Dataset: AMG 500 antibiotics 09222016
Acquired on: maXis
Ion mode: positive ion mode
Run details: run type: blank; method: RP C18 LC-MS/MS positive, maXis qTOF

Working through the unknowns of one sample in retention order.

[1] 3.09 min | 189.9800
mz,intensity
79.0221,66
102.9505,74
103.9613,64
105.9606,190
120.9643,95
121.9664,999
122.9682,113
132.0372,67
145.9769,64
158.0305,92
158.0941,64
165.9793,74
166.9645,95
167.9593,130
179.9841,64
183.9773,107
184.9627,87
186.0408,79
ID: Likely inorganic or metal-containing ion. A better scan would help confirm this. Estimated probability 0.78.

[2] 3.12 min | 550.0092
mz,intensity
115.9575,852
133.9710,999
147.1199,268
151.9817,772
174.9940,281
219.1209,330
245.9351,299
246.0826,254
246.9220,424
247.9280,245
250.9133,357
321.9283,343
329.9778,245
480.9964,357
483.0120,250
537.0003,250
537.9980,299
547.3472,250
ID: No formula scored well. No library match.

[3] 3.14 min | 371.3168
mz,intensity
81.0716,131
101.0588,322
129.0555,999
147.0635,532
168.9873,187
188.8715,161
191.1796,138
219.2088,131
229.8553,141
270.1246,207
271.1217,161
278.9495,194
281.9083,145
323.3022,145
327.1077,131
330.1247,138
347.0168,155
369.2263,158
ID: Tentative composition C22H43O4+. Some main peaks are unassigned, so the spectrum may be mixed.

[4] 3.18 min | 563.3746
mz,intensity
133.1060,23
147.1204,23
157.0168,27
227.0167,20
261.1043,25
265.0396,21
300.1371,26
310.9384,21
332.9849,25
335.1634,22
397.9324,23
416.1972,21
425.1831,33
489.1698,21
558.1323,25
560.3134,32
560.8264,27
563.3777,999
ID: Tentative composition C27H56NaO10+. Another ion of the same compound would help confirm this.

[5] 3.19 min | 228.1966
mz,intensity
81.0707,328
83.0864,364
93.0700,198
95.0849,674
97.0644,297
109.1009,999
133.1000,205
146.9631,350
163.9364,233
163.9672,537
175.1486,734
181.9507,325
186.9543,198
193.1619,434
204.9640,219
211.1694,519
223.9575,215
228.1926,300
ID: Ion formula C13H26NO2+; adduct and structure open.

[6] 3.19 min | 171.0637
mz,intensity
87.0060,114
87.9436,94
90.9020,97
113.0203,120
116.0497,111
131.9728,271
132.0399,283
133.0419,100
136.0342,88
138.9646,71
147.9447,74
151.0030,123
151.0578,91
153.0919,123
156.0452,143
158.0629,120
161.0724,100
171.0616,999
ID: Neutral losses: HF to 151.0578. No formula scored well. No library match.

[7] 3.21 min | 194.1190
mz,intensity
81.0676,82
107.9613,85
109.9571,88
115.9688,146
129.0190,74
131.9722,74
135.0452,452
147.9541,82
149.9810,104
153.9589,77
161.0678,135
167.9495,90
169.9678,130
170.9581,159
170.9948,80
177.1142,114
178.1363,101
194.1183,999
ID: Ion formula C11H16NO2+; adduct and structure open. A better scan would help confirm this.

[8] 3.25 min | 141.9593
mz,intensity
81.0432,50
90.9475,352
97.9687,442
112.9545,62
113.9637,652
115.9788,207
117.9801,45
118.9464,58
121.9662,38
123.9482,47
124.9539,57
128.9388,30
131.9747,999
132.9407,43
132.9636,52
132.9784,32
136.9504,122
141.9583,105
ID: Likely inorganic or metal-containing ion. Estimated probability 0.80.

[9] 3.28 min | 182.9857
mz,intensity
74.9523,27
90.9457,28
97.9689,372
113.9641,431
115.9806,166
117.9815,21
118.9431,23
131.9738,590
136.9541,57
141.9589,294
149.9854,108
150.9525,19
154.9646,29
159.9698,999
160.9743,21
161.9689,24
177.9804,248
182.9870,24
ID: Likely inorganic or metal-containing ion. Estimated probability 0.80.

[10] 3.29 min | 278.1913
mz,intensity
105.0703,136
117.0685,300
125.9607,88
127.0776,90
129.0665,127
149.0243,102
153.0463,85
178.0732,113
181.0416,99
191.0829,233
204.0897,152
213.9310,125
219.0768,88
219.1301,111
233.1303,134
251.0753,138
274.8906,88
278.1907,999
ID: Tentative composition C20H24N+.

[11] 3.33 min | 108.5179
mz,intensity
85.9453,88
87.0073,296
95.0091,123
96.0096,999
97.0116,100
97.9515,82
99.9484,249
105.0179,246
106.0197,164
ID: No formula scored well. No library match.

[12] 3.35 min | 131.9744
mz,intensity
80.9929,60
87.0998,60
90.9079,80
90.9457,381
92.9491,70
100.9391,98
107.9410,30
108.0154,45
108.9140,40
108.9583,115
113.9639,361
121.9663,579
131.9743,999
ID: Reads as iron adduct ion (FeC2H6NO2+). Estimated probability 0.97.

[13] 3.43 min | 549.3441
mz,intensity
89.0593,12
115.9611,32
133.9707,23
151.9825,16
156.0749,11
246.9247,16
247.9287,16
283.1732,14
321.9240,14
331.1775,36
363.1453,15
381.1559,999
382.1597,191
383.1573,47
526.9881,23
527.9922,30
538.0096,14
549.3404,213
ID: Candidate ion formulas, none certain: C31H49O8+, score 0.14. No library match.

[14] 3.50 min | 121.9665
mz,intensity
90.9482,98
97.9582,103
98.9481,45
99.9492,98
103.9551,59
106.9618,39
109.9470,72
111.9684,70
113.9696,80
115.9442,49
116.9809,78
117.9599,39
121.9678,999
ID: Likely inorganic or metal-containing ion. A better scan would help confirm this. Estimated probability 0.78.

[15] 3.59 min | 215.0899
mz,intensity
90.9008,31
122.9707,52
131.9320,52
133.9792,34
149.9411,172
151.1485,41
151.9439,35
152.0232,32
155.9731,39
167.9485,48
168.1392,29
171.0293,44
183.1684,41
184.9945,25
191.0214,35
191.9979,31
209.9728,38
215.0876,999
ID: No formula scored well. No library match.

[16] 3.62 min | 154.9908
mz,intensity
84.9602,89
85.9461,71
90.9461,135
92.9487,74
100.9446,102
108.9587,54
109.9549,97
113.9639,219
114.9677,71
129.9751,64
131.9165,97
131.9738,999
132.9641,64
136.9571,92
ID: Likely inorganic or metal-containing ion. Estimated probability 0.80.

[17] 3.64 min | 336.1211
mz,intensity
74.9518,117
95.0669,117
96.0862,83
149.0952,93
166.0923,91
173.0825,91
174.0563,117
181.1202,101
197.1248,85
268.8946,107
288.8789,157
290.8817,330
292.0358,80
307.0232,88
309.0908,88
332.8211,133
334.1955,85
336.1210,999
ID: Ion formula C18H19NNaO4+; adduct and structure open. Another ion of the same compound would help confirm this.

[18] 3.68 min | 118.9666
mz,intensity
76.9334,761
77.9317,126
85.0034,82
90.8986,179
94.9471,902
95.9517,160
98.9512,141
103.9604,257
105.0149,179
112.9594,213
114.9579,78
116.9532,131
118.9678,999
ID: Likely inorganic or metal-containing ion. Estimated probability 0.80.

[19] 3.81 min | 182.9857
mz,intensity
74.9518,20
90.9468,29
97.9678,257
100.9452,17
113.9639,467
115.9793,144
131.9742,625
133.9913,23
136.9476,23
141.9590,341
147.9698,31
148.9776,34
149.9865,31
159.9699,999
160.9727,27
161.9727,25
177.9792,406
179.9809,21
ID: Likely inorganic or metal-containing ion. Estimated probability 0.80.

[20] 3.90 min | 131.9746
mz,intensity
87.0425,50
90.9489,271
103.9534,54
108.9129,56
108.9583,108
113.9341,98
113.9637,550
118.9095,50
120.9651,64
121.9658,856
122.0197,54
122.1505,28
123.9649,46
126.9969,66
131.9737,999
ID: Reads as iron adduct ion (FeC2H6NO2+). Estimated probability 0.97.

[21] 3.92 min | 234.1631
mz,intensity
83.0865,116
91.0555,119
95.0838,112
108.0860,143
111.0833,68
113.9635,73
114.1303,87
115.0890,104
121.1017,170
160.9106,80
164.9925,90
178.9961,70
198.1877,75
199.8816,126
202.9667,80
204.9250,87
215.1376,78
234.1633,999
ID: No formula scored well. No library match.

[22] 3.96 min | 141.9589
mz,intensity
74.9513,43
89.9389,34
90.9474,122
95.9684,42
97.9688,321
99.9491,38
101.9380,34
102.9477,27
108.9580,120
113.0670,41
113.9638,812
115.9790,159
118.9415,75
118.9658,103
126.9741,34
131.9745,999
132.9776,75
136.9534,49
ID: Likely inorganic or metal-containing ion. Estimated probability 0.80.

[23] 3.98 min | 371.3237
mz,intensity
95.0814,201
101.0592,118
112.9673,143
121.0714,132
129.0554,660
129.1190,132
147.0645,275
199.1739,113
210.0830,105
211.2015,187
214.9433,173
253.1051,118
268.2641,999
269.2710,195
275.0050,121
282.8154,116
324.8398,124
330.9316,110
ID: No formula scored well. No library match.

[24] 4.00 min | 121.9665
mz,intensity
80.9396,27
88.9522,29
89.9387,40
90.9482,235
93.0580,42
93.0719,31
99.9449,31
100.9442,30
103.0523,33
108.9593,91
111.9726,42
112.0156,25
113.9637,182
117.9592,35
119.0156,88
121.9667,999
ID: Likely inorganic or metal-containing ion. Estimated probability 0.80.

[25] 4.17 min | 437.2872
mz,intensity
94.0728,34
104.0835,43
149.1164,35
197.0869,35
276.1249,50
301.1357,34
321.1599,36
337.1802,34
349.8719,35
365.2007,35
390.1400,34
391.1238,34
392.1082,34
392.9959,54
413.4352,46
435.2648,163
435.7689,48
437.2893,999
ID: No formula scored well. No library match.
